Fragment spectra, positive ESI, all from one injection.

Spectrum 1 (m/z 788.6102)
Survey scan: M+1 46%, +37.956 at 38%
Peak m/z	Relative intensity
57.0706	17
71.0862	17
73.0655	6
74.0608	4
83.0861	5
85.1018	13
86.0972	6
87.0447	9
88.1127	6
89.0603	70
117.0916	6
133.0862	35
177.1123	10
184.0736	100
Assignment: Low-mass fragments fit 117.0916 C6H13O2+, 89.0603 C4H9O2+, 88.1127 C5H14N+, 87.0447 C4H7O2+, 86.0972 C5H12N+, 85.1018 C6H13+, 73.0655 C4H9O+, 71.0862 C5H11+, 57.0706 C4H9+. Often a marker: 89.0603 (polyethylene glycol unit); isomers are possible. Elutes at 5.4 min.

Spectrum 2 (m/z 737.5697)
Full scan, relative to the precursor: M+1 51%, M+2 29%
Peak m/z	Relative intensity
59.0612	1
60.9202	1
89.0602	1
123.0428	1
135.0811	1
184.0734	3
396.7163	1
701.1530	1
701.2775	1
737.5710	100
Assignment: Low-mass fragments fit 135.0811 C9H11O+, 89.0602 C4H9O2+, 59.0612 C2H7N2+. Often a marker: 89.0602 (polyethylene glycol unit); isomers are possible. Elutes at 5.5 min.

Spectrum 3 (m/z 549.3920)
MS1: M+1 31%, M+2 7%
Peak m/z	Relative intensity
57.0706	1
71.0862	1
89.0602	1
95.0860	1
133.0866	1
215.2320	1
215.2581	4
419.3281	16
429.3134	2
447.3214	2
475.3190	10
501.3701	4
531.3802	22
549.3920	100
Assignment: Low-mass fragments fit 89.0602 C4H9O2+, 71.0862 C5H11+, 57.0706 C4H9+. Candidate ion formulas, none certain: C31H53N2O6+ (score 0.40, explains 77%). Elutes at 5.6 min.

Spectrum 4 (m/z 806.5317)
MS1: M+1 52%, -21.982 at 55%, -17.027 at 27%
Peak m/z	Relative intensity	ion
81.0703	4	C6H9+
86.0969	6	C5H12N+
93.0702	4	C7H9+
95.0858	3
107.0859	4
121.1014	3
133.1015	4
175.1482	9	C13H19+
184.0736	100
289.2166	5	C19H29O2+
331.2634	25
369.2799	4	C25H37O2+
387.2898	32
665.5156	26
Assignment: Best ion formula, uncertain: C43H78NNaO9P+. This ion alone may not settle the call. Confidence 0.66. Elutes at 5.7 min.

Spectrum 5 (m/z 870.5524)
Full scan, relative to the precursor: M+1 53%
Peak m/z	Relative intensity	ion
86.0970	8	C5H12N+
125.0003	3
184.0736	100	C5H15NO4P+
Assignment: Best ion formula, uncertain: C46H81NO12P+. Confidence 0.76. Elutes at 5.9 min.
Candidates, with the chance of each: CCCCCC(O)C=CC1C(=O)CC(O)C1CCCCCCC(=O)OC(COC(=O)CCCCCCCCc1oc(CCC)c(C)c1C)COP(=O)(O)OCC[N+](C)(C)C as [M+H]+ 0.15 | CCCCCC(O)C=CC1C(=O)CC(O)C1CCCCCCC(=O)OCC(COP(=O)(O)OCC[N+](C)(C)C)OC(=O)CCCCCCCCc1oc(CCC)c(C)c1C as [M+H]+ 0.08 | CCC=CCC(C=CC1C2CC(OO2)C1CC=CCCCC(=O)OC(COC(=O)CCCCCCCC=CCCCCCCCC)COP(=O)([O-])OCC[N+](C)(C)C)OO as [M+H]+ 0.03 | not listed 0.74

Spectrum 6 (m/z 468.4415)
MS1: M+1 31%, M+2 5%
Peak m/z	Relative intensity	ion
57.0705	3
62.0608	14	C2H8NO+
83.0858	2
85.0656	5	C5H9O+
102.0919	8	C5H12NO+
123.1173	5	C9H15+
184.1700	2
311.2946	36	C20H39O2+
328.3212	15	C20H42NO2+
368.3527	88	C23H46NO2+
403.2209	2
412.3766	2
445.1577	2
468.4417	100	C29H58NO3+ precursor
Assignment: Likely CCCCCCCCCCCCCCCCCC(=O)OCCN1C(C)(C)CC(O)CC1(C)C or a close isomer (C29H57NO3, [M+H]+). Class: Fatty Acyls. Confidence 0.71. Elutes at 5.9 min.
Candidates for C29H57NO3 [M+H]+, with the chance of each: CCCCCCCCCCCCCCCCCC(=O)OCCN1C(C)(C)CC(O)CC1(C)C 0.71 | not listed 0.29

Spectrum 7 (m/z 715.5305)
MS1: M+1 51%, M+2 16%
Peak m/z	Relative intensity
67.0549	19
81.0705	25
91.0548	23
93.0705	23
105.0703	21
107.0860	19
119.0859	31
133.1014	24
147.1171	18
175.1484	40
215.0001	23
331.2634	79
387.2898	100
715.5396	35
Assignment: Candidate ion formulas, none certain: C47H71O5+ (score 0.66, explains 91%). Top candidate: [M+H]+ of C47H70O5. If C47H71O5+: peaks explained: 387.2898 C25H39O3+, 331.2634 C22H35O2+, 175.1484 C13H19+, 147.1171 C11H15+, 133.1014 C10H13+, 119.0859 C9H11+, 107.0860 C8H11+, 105.0703 C8H9+, 93.0705 C7H9+, 91.0548 C7H7+, 81.0705 C6H9+, 67.0549 C5H7+. Elutes at 6.0 min.

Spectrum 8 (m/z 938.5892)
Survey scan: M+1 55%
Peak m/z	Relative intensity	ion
86.0970	14	C5H12N+
146.9818	3
184.0741	2
429.2982	4
737.5140	9
755.5246	100
879.5178	5	C49H77NaO10P+ loss of C3H9N
Assignment: [M+Na]+ of C52H86NO10P; a weak lead is CCC=CCC=CCC=CCC=CC=CC(O)CC=CCCC(=O)OC(COC(=O)CCCCCCCCCCc1oc(CCCCC)c(C)c1C)COP(=O)([O-])OCC[N+](C)(C)C or something close to it. Class: Glycerophospholipids. Confidence 0.51. Elutes at 6.0 min.

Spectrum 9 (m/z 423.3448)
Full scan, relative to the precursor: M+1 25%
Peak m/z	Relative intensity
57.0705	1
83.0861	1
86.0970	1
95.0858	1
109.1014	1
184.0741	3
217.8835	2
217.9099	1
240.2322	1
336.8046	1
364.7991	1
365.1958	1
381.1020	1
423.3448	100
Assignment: Low-mass fragments fit 109.1014 C8H13+, 95.0858 C7H11+, 86.0970 C5H12N+, 83.0861 C6H11+, 57.0705 C4H9+. Elutes at 6.0 min.

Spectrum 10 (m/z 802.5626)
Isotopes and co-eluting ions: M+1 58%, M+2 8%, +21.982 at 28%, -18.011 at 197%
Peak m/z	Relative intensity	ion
86.0971	6	C5H12N+
184.0737	100	C5H15NO4P+
Assignment: Best ion formula, uncertain: C43H81NO10P+. Elutes at 6.0 min.

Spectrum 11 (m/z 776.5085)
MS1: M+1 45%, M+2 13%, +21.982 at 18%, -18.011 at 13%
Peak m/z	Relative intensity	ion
86.0972	6	C5H12N+
111.0448	7	C6H7O2+
137.0600	37	C8H9O2+
184.0737	56	C5H15NO4P+
203.1796	9	C15H23+
231.1750	14	C16H23O+
249.1856	15	C16H25O2+
277.1804	100	C17H25O3+
295.1913	13	C17H27O4+
320.2229	8	C19H30NO3+
341.3044	19
351.2169	11	C20H31O5+
617.4788	58	C38H65O6+
635.4901	6	C38H67O7+
Assignment: Best ion formula, uncertain: C40H75NO11P+. Confidence 0.77. Elutes at 6.0 min.

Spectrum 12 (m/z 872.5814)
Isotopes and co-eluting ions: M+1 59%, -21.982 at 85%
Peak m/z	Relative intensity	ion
86.0970	8	C5H12N+
125.0000	3
184.0736	100	C5H15NO4P+
Assignment: Probably PC 42:9;O, C50H82NO9P, as [M+H]+. Confidence 0.88. Elutes at 6.0 min.

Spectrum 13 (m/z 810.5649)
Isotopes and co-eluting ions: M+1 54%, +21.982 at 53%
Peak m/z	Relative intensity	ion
86.0970	7	C5H12N+
125.0003	3
184.0735	100	C5H15NO4P+
217.1287	2
Assignment: Best ion formula, uncertain: C45H81NO9P+. Elutes at 6.1 min.

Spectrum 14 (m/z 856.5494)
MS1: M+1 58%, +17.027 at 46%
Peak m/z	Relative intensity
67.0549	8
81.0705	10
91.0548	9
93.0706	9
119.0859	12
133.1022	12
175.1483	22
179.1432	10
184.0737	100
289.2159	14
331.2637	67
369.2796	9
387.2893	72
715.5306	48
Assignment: Losses from the precursor: C2H8NO4P to 715.5306. Low-mass fragments fit 133.1022 C10H13+, 119.0859 C9H11+, 93.0706 C7H9+, 91.0548 C7H7+, 81.0705 C6H9+, 67.0549 C5H7+. Elutes at 6.1 min.

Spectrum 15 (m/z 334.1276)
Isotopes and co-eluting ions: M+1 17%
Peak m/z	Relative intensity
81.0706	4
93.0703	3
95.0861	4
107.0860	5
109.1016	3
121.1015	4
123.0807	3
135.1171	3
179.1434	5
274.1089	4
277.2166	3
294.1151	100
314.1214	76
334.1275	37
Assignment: Losses from the precursor: HF to 314.1214. Low-mass fragments fit 107.0860 C8H11+. Elutes at 6.1 min.

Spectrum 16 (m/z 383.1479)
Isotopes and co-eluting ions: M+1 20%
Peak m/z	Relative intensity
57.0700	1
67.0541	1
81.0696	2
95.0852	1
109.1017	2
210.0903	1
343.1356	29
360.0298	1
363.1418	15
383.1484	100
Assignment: Losses from the precursor: HF to 363.1418. Low-mass fragments fit 109.1017 C8H13+, 81.0696 C6H9+. Elutes at 6.1 min.

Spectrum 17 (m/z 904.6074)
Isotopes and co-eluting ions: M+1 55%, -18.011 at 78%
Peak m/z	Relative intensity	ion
86.0970	7	C5H12N+
125.0001	3
184.0735	100	C5H15NO4P+
721.5063	2
Assignment: Best ion formula, uncertain: C51H87NO10P+. Class: Glycerophospholipids. Confidence 0.81. Elutes at 6.2 min.

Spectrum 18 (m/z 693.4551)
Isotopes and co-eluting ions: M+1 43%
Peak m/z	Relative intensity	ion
97.1017	2	C7H13+
105.0703	2	C8H9+
125.0964	3	C8H13O+
131.0859	2	C10H11+
171.1023	2	C9H15O3+
184.0735	4	C9H12O4+•
189.1125	2	C9H17O4+
211.0944	13	C9H16NaO4+
227.1284	6	C12H19O4+
412.3585	3
437.2165	12	C21H34NaO8+
483.3700	3	C28H51O6+
505.3508	25	C28H50NaO6+
693.4557	100	C37H66NaO10+ precursor
Assignment: Best ion formula, uncertain: C37H66NaO10+. Elutes at 6.2 min.

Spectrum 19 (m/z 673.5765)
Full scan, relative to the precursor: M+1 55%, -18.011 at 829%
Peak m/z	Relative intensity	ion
81.0705	31	C6H9+
95.0862	38	C7H11+
107.0859	30	C8H11+
109.1016	59	C8H13+
145.1014	42	C11H13+
159.1171	42	C12H15+
161.1330	29	C12H17+
251.1800	28	C19H23+
253.1949	58
271.2068	26	C19H27O+
363.3055	28	C27H39+
381.3154	41
619.5434	39
637.5563	100	C43H73O3+ loss of 2 H2O
Assignment: Best ion formula, uncertain: C43H77O5+. Confidence 0.69. Elutes at 6.2 min.

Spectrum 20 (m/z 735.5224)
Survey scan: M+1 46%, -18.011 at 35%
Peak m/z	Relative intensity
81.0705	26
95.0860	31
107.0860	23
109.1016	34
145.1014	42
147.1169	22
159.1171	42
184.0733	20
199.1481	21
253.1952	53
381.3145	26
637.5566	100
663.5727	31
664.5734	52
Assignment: Low-mass fragments fit 159.1171 C12H15+, 147.1169 C11H15+, 145.1014 C11H13+, 109.1016 C8H13+, 107.0860 C8H11+, 95.0860 C7H11+, 81.0705 C6H9+. Elutes at 6.3 min.

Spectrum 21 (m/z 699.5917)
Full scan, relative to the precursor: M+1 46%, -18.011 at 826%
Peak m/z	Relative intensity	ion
69.0705	34	C5H9+
81.0705	42	C6H9+
95.0862	46	C7H11+
105.0702	35	C8H9+
109.1016	54	C8H13+
145.1018	58	C11H13+
147.1169	41	C11H15+
159.1168	50	C12H15+
251.1794	43
253.1953	80	C19H25+
255.2114	38	C19H27+
271.2067	39	C19H27O+
381.3153	45	C27H41O+
663.5707	100
Assignment: Composition C45H79O5+; not identified further. Class: Steroids and steroid derivatives. Confidence 0.96. Elutes at 6.3 min.

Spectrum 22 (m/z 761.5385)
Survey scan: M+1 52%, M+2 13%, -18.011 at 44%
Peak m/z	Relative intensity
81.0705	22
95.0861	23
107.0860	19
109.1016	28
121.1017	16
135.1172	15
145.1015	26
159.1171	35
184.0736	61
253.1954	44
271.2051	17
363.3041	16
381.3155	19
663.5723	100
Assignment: Low-mass fragments fit 159.1171 C12H15+, 145.1015 C11H13+, 135.1172 C10H15+, 121.1017 C9H13+, 109.1016 C8H13+, 107.0860 C8H11+, 95.0861 C7H11+, 81.0705 C6H9+. Elutes at 6.3 min.

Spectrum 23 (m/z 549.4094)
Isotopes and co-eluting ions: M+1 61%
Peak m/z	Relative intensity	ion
69.0706	32	C5H9+
81.0705	30	C6H9+
95.0861	44	C7H11+
119.0859	42	C9H11+
121.1016	43	C9H13+
123.1171	40	C9H15+
133.0649	44	C9H9O+
133.1015	32	C10H13+
145.1017	31	C11H13+
147.1167	31	C11H15+
157.1012	30	C12H13+
203.1437	30	C14H19O+
215.2404	50
549.4099	100	C40H53O+ precursor
Assignment: Best ion formula, uncertain: C40H53O+. Class: Prenol lipids. Confidence 0.76. Elutes at 6.4 min.

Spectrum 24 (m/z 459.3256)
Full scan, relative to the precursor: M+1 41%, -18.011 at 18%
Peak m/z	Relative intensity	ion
69.0705	25	C5H9+
95.0860	16	C7H11+
113.0966	14	C7H13O+
119.0495	20	C8H7O+
121.1014	12	C9H13+
133.0650	53	C9H9O+
137.0963	14	C9H13O+
139.1117	17	C9H15O+
157.1015	12	C12H13+
189.1275	21	C13H17O+
191.1437	12	C13H19O+
203.1432	41	C14H19O+
215.1424	12
459.3252	100	C32H43O2+ precursor
Assignment: Best ion formula, uncertain: C32H43O2+. Confidence 0.68. Elutes at 6.5 min.
Candidates for C32H42O2 [M+H]+, with the chance of each: CC(C=CC1=C(C)C(=O)CCC1(C)C)=CC=CC=CC=C(C)C=CC1=C(C)C(=O)CCC1(C)C 0.14 | not listed 0.86

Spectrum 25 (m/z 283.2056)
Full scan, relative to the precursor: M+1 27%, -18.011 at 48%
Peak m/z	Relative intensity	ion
69.0706	6	C5H9+
93.0704	9	C7H9+
95.0860	5	C7H11+
121.1014	4	C9H13+
133.0650	6	C9H9O+
145.1014	6	C11H13+
171.1170	5	C13H15+
185.1328	4	C14H17+ loss of C6H10O
203.1436	5	C14H19O+ loss of C6H8
209.1328	10	C16H17+ loss of C4H10O
213.1277	10	C15H17O+ loss of C5H10
227.1431	11
265.1955	8	C20H25+ loss of H2O
283.2057	100	C20H27O+ precursor
Assignment: Composition C20H27O+; not identified further. Confidence 1.00. Elutes at 6.5 min.
Candidates, with the chance of each: CC(C=CC=C(C)C1=CC2=C(C1)C(C)(C)CCC2)=CC=O as [M+H]+ 0.07 | 4-oxoretinol, CC(C=CC1=C(C)C(=O)CCC1(C)C)=CC=CC(C)=CCO as [M+H-H2O]+ 0.06 | 3,4-didehydroretinal, CC(C=CC=C(C)C=CC1=C(C)C=CCC1(C)C)=CC=O as [M+H]+ 0.03 | not listed 0.84

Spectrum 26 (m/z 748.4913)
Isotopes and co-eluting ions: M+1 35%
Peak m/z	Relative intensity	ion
86.0970	7	C5H12N+
125.0004	3
184.0736	100	C5H15NO4P+
Assignment: Ion C42H71NO8P+, likely [M+H]+ of C42H70NO8P; structure open. Confidence 0.82. Elutes at 6.6 min.

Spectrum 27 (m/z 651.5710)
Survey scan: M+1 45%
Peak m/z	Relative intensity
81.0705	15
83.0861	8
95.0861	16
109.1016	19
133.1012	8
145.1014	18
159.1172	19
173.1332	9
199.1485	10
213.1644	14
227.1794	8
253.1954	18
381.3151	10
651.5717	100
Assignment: Candidate ion formulas, none certain: C44H75O3+ (score 0.87, explains 91%). Top candidate: [M+H]+ of C44H74O3. If C44H75O3+: fragments: 253.1954 C19H25+, 213.1644 C16H21+, 199.1485 C15H19+, 173.1332 C13H17+, 159.1172 C12H15+, 145.1014 C11H13+, 133.1012 C10H13+, 109.1016 C8H13+, 95.0861 C7H11+, 83.0861 C6H11+, 81.0705 C6H9+. Elutes at 6.6 min.

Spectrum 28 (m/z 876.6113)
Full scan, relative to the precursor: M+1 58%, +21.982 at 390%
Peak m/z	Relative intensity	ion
86.0971	7	C5H12N+
125.0001	3
184.0737	100	C5H15NO4P+
185.0774	2
Assignment: Probably PC 42:7;O, C50H86NO9P, as [M+H]+. Confidence 0.86. Elutes at 6.6 min.

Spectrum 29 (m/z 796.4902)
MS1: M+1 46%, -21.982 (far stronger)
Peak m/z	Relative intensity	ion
86.0971	17	C5H12N+
124.9999	3
146.9819	18	C2H5NaO4P+
184.0736	100
216.8834	2
216.9106	2
591.4397	2
613.4214	22
737.4114	2
Assignment: Best ion formula, uncertain: C44H72NNaO8P+. Class: Glycerophospholipids. Confidence 0.78. Elutes at 6.8 min.

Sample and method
Sample origin: Danio rerio
MS platform: Thermo Q Exactive HF-X Orbitrap
Sample: time: 4 weeks; material: muscle; method: reversed phase C18, positive/negative switching, lipidomics; genotype: wild type; chromatography: Reversed phase; ACQUITY UPLC BEH C18 (100 x 2.1mm,1.7um)
Data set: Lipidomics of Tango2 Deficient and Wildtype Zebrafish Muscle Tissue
